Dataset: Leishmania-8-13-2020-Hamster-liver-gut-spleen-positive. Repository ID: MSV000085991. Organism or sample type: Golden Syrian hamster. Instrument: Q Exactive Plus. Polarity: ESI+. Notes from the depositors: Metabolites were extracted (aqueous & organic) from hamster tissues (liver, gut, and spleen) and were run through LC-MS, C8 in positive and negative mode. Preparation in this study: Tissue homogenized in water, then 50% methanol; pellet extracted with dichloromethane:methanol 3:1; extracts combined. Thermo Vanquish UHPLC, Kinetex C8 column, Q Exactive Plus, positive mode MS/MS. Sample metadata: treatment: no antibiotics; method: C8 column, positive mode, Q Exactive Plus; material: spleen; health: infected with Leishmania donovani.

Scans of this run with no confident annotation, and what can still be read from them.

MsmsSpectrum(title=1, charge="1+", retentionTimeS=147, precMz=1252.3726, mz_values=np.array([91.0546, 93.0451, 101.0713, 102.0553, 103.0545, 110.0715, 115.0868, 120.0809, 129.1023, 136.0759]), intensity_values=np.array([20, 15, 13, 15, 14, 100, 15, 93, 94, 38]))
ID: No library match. No confident formula. Low-mass fragments fit 120.0809 C8H10N+, 115.0868 C5H11N2O+, 110.0715 C5H8N3+, 103.0545 C8H7+, 102.0553 C4H8NO2+, 101.0713 C4H9N2O+, 93.0451 C5H5N2+, 91.0546 C7H7+.

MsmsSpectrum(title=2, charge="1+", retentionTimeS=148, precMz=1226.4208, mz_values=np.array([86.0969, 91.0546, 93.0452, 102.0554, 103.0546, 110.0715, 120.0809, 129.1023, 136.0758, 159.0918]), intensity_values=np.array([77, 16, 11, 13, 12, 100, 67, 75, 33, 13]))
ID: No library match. No confident formula. Low-mass fragments fit 159.0918 C10H11N2+, 120.0809 C8H10N+, 103.0546 C8H7+, 102.0554 C4H8NO2+, 93.0452 C5H5N2+, 91.0546 C7H7+, 86.0969 C5H12N+.

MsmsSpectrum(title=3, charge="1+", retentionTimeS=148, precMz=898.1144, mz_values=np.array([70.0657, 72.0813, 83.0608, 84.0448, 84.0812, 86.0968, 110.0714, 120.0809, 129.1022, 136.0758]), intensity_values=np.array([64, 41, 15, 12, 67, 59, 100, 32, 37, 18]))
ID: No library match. No confident formula. Low-mass fragments fit 120.0809 C8H10N+, 110.0714 C5H8N3+, 86.0968 C5H12N+, 84.0812 C5H10N+, 84.0448 C4H6NO+, 83.0608 C4H7N2+, 72.0813 C4H10N+, 70.0657 C4H8N+.

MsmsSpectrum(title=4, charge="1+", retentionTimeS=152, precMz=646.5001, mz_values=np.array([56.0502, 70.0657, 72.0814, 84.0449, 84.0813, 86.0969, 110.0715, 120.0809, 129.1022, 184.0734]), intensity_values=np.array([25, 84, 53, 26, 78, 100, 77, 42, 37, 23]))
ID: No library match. No confident formula. Low-mass fragments fit 120.0809 C8H10N+, 86.0969 C5H12N+, 84.0813 C5H10N+, 84.0449 C4H6NO+, 72.0814 C4H10N+, 70.0657 C4H8N+, 56.0502 C3H6N+.

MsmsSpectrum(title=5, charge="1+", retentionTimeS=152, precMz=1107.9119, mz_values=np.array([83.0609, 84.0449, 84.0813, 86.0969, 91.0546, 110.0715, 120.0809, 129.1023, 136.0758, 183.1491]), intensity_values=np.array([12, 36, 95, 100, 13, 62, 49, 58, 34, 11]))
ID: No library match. No confident formula. Low-mass fragments fit 120.0809 C8H10N+, 91.0546 C7H7+, 86.0969 C5H12N+, 84.0813 C5H10N+, 84.0449 C4H6NO+, 83.0609 C4H7N2+.

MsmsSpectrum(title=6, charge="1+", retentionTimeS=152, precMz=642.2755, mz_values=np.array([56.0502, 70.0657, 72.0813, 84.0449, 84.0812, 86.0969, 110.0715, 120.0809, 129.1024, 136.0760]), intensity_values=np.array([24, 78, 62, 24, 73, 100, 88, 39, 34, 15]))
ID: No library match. No confident formula. Low-mass fragments fit 120.0809 C8H10N+, 110.0715 C5H8N3+, 86.0969 C5H12N+, 84.0812 C5H10N+, 84.0449 C4H6NO+, 72.0813 C4H10N+, 70.0657 C4H8N+, 56.0502 C3H6N+.

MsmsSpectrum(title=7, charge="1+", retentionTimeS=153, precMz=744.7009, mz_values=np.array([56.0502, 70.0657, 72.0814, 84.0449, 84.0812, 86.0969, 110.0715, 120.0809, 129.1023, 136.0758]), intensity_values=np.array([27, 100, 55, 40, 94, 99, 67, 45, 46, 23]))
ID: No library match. No confident formula. Low-mass fragments fit 120.0809 C8H10N+, 110.0715 C5H8N3+, 86.0969 C5H12N+, 84.0812 C5H10N+, 84.0449 C4H6NO+, 72.0814 C4H10N+, 70.0657 C4H8N+, 56.0502 C3H6N+.

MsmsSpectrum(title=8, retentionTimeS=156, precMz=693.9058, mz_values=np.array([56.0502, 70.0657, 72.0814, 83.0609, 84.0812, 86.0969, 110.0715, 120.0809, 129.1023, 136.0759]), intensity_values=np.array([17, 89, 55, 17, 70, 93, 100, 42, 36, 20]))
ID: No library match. No confident formula. Low-mass fragments fit 120.0809 C8H10N+, 86.0969 C5H12N+, 84.0812 C5H10N+, 83.0609 C4H7N2+, 72.0814 C4H10N+, 70.0657 C4H8N+, 56.0502 C3H6N+.
